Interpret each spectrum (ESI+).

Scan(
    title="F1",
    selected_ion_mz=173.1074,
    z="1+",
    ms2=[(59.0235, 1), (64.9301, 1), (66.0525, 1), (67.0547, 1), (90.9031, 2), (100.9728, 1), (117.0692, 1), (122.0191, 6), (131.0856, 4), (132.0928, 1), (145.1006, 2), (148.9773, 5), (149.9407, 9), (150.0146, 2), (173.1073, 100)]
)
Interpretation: Reads as inorganic or metal-containing ion. This scan alone may not settle the call. Retention time: 225 s.

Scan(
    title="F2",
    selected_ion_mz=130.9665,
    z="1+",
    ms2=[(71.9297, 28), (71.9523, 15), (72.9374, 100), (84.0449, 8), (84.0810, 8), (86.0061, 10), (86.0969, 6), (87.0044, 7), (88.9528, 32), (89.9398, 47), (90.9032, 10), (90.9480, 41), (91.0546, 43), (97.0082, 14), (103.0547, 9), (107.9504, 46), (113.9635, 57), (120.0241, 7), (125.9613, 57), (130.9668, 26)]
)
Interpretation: Reads as inorganic or metal-containing ion. Retention time: 225 s.

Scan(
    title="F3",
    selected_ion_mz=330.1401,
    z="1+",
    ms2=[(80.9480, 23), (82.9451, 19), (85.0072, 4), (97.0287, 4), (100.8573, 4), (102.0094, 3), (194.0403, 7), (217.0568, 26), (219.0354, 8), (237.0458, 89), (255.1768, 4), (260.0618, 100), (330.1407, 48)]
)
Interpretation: Best ion formula, uncertain: C12H20N5O6+. This ion alone may not settle the call. Retention time: 239 s.

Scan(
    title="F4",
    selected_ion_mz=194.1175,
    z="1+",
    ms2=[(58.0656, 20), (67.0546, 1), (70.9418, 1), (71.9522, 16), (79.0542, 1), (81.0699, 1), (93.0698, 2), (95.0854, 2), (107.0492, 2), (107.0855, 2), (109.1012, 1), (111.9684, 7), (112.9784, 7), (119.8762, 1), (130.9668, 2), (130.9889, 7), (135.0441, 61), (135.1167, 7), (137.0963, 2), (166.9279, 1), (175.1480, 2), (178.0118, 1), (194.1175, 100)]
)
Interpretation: Ion C11H16NO2+, likely [M]+ of C11H16NO2; structure open. Retention time: 232 s.
Peak assignments: m/z 58.0656 C3H8N+ (C8H8O2 lost) | m/z 135.0441 C8H7O2+ (C3H9N lost) | m/z 135.1167 C10H15+ (CHNO2 lost) | m/z 194.1175 precursor
Ranked candidates for C11H16NO2 [M]+: (4-carboxyphenyl)methyl-trimethylazanium, C[N+](C)(C)Cc1ccc(C(=O)O)cc1 (48%) | (3-carboxyphenyl)methyl-trimethylazanium, C[N+](C)(C)Cc1cccc(C(=O)O)c1 (3%) | something else (49%)

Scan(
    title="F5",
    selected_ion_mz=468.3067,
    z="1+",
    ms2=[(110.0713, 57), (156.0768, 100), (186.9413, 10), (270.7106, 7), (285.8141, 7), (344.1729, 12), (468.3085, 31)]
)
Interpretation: Best ion formula, uncertain: C24H42N3O6+. Retention time: 215 s.
Peak assignments: m/z 110.0713 C5H8N3+ | m/z 156.0768 C6H10N3O2+ | m/z 468.3085 precursor

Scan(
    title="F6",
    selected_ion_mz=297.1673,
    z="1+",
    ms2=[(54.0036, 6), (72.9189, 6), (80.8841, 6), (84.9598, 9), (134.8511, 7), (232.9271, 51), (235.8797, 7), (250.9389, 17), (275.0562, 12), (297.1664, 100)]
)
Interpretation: Reads as inorganic or metal-containing ion. This scan alone may not settle the call. Retention time: 223 s.

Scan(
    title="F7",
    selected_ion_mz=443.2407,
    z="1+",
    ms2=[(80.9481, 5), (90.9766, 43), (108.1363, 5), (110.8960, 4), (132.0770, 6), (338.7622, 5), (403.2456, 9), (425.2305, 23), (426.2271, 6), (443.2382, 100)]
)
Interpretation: Best ion formula, uncertain: C24H36NaO6+. This scan alone may not settle the call. Retention time: 237 s.

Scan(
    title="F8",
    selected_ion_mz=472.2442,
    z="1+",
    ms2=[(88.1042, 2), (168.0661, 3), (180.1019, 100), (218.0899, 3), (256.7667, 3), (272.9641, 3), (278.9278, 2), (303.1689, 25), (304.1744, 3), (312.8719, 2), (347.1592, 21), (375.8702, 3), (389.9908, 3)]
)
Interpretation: Best ion formula, uncertain: C25H34N3O6+. This ion alone may not settle the call. Retention time: 226 s.
Peak assignments: m/z 180.1019 C10H14NO2+ | m/z 347.1592 C18H23N2O5+ (C7H11NO lost)

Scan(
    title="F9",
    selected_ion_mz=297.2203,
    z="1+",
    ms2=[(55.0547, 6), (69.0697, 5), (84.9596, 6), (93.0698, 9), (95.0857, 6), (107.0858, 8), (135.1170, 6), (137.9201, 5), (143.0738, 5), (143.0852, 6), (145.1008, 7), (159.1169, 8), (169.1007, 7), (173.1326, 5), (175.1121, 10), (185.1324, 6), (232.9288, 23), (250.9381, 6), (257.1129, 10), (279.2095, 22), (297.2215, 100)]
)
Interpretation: Best ion formula, uncertain: C21H29O+. This scan alone may not settle the call. Retention time: 237 s.
Peak assignments: m/z 55.0547 C4H7+ | m/z 69.0697 C5H9+ | m/z 93.0698 C7H9+ | m/z 95.0857 C7H11+ | m/z 107.0858 C8H11+ (C13H18O lost) | m/z 135.1170 C10H15+ (C11H14O lost) | m/z 143.0852 C11H11+ (C10H18O lost) | m/z 145.1008 C11H13+ (C10H16O lost) | m/z 159.1169 C12H15+ (C9H14O lost) | m/z 169.1007 C13H13+ (C8H16O lost) | m/z 173.1326 C13H17+ (C8H12O lost) | m/z 175.1121 C12H15O+ (C9H14 lost) | m/z 185.1324 C14H17+ (C7H12O lost) | m/z 297.2215 precursor
Ranked candidates: Alfaxalone, CC(=O)C1CCC2C3CCC4CC(O)CCC4(C)C3C(=O)CC12C as [M+H-2H2O]+ (19%) | CC(O)C1CCC2C3=CC=C4CC(O)CC(O)C4(C)C3CCC21C as [M+H-2H2O]+ (13%) | CC(O)C1=CCC2C3CC=C4C(O)C(O)CCC4(C)C3CCC12C as [M+H-2H2O]+ (7%) | 16-Dehydropregnenolone, CC(=O)C1=CCC2C3CC=C4CC(O)CCC4(C)C3CCC12C as [M+H-H2O]+ (6%) | CC(=O)C1CCC2C3=CC=C4C=CCCC4(C)C3CCC12C as [M+H]+ (4%) | something else (51%)

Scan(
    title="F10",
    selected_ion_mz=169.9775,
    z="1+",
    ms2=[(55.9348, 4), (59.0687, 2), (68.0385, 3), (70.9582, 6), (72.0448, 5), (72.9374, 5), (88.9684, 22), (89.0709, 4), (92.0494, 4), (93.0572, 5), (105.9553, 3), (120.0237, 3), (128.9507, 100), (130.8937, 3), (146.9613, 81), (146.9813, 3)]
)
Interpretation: Reads as inorganic or metal-containing ion. Retention time: 227 s.

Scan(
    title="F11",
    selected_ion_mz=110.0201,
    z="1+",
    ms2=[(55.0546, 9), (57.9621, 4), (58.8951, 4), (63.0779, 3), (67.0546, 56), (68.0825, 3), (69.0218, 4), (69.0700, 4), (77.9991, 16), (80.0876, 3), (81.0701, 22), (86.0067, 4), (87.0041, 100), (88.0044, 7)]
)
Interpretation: Formula: undetermined. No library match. Retention time: 219 s.

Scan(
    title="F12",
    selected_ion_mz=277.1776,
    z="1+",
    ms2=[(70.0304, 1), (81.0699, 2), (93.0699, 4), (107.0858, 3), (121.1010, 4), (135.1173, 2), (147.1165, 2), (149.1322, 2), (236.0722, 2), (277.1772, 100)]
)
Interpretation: Best ion formula, uncertain: C15H26NaO3+. Retention time: 230 s.
Peak assignments: m/z 81.0699 C6H9+ (C9H17NaO3 lost) | m/z 93.0699 C7H9+ (C8H17NaO3 lost) | m/z 107.0858 C8H11+ (C7H15NaO3 lost) | m/z 121.1010 C9H13+ (C6H13NaO3 lost) | m/z 135.1173 C10H15+ (C5H11NaO3 lost) | m/z 147.1165 C11H15+ (C4H11NaO3 lost) | m/z 149.1322 C11H17+ (C4H9NaO3 lost) | m/z 277.1772 precursor

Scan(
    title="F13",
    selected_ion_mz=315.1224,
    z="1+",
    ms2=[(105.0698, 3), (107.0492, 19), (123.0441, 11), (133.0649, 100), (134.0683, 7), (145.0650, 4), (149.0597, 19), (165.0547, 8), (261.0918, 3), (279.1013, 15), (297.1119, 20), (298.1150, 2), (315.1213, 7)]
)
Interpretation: Tentatively 6-Hydroxyenterolactone, O=C1OCC(Cc2cccc(O)c2)C1Cc1cc(O)ccc1O or a related isomer (C18H18O5, [M+H]+). Likely class: Furanoid lignans. Retention time: 214 s.
Peak assignments: m/z 107.0492 C7H7O+ | m/z 123.0441 C7H7O2+ (C11H12O3 lost) | m/z 133.0649 C9H9O+ (C9H10O4 lost) | m/z 145.0650 C10H9O+ (C8H10O4 lost) | m/z 149.0597 C9H9O2+ (C9H10O3 lost) | m/z 165.0547 C9H9O3+ (C9H10O2 lost) | m/z 279.1013 C18H15O3+ (2 H2O lost) | m/z 297.1119 C18H17O4+ (H2O lost) | m/z 315.1213 precursor
Ranked candidates for C18H18O5 [M+H]+: 5-Hydroxyenterolactone, O=C1OCC(Cc2cccc(O)c2)C1Cc1cc(O)cc(O)c1 (26%) | 4'-Hydroxyenterolactone, O=C1OCC(Cc2ccc(O)c(O)c2)C1Cc1cccc(O)c1 (10%) | 4-Hydroxyenterolactone, O=C1OCC(Cc2cccc(O)c2)C1Cc1ccc(O)c(O)c1 (8%) | 6'-Hydroxyenterolactone, O=C1OCC(Cc2cc(O)ccc2O)C1Cc1cccc(O)c1 (4%) | 6-Hydroxyenterolactone, O=C1OCC(Cc2cccc(O)c2)C1Cc1cc(O)ccc1O (4%) | something else (48%)

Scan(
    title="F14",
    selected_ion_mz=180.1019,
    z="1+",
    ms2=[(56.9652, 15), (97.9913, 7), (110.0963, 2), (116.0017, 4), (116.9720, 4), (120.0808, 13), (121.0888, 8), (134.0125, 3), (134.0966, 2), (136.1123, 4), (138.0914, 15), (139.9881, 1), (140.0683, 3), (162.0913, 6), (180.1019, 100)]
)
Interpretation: Composition C10H14NO2+; not identified further. Retention time: 220 s.
Peak assignments: m/z 110.0963 C7H12N+ (C3H2O2 lost) | m/z 120.0808 C8H10N+ (C2H4O2 lost) | m/z 121.0888 C8H11N+• | m/z 134.0966 C9H12N+ (CH2O2 lost) | m/z 136.1123 C9H14N+ (CO2 lost) | m/z 138.0914 C8H12NO+ (C2H2O lost) | m/z 162.0913 C10H12NO+ (H2O lost) | m/z 180.1019 precursor

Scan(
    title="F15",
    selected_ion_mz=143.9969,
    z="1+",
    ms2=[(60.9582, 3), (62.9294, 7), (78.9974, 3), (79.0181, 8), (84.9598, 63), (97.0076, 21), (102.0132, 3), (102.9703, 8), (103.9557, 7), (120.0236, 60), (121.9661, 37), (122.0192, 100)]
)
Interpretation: Reads as inorganic or metal-containing ion. This scan alone may not settle the call. Retention time: 228 s.

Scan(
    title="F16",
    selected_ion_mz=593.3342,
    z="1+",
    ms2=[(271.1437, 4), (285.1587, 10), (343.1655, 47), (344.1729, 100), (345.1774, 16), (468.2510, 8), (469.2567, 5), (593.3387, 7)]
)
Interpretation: Ion C33H45N4O6+, likely [M+H]+ of C33H44N4O6; structure open. Likely class: Tetrapyrroles and derivatives. Retention time: 229 s.
Peak assignments: m/z 343.1655 C19H23N2O4+ | m/z 344.1729 C19H24N2O4+• | m/z 593.3387 precursor
Ranked candidates for C33H44N4O6 [M+H]+: CCC1=C(C)C(Cc2[nH]c(C=C3N=C(CC4NC(=O)C(C)C4CC)C(C)=C3CCC(=O)O)c(CCC(=O)O)c2C)NC1=O (in silico) (16%) | something else (84%)

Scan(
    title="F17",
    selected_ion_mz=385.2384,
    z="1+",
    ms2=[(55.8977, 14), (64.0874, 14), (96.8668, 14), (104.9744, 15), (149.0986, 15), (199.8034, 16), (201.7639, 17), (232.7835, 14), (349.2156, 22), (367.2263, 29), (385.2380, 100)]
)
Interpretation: Composition C24H33O4+; not identified further. This scan alone may not settle the call. Retention time: 234 s.

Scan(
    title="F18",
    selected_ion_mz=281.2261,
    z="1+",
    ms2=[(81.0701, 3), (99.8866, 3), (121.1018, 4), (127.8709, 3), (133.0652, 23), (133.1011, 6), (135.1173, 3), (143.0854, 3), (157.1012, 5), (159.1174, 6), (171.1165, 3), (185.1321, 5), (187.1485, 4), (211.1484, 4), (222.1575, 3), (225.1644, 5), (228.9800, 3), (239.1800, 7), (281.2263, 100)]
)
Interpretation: Composition C21H29+; not identified further. This scan alone may not settle the call. Retention time: 243 s.
Peak assignments: m/z 81.0701 C6H9+ | m/z 121.1018 C9H13+ (C12H16 lost) | m/z 133.1011 C10H13+ (C11H16 lost) | m/z 135.1173 C10H15+ (C11H14 lost) | m/z 143.0854 C11H11+ (C10H18 lost) | m/z 157.1012 C12H13+ (C9H16 lost) | m/z 159.1174 C12H15+ (C9H14 lost) | m/z 171.1165 C13H15+ (C8H14 lost) | m/z 185.1321 C14H17+ (C7H12 lost) | m/z 187.1485 C14H19+ (C7H10 lost) | m/z 211.1484 C16H19+ (C5H10 lost) | m/z 225.1644 C17H21+ (C4H8 lost) | m/z 239.1800 C18H23+ (C3H6 lost) | m/z 281.2263 precursor

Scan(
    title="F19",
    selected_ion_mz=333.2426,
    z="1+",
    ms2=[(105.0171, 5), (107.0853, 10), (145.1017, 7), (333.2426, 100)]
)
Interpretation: Ion C21H33O3+, likely [M+H]+ of C21H32O3; structure open. Retention time: 211 s.
Peak assignments: m/z 107.0853 C8H11+ | m/z 145.1017 C11H13+ (C10H20O3 lost) | m/z 333.2426 precursor
Ranked candidates: oxymetholone, CC12CC(=CO)C(=O)CC1CCC1C2CCC2(C)C1CCC2(C)O as [M+H]+ (41%) | Pregnanetriolone, CC(O)C1(O)CCC2C3CCC4CC(O)CCC4(C)C3C(=O)CC21C as [M+H-H2O]+ (6%) | C=CC1(C)CCC2(C)C(CCC34C(CO)=CC(CC23)OC4OC)C1 as [M+H]+ (5%) | something else (48%)

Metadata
Organism or sample type: Rattus norvegicus
Acquired on: Q Exactive
This injection: extract: 50% MeOH; method: C18 reverse phase, positive mode, Q Exactive; setting: site NY; material: cecum
Project: CMI - SEED - Cecum Metabolomics
Accession: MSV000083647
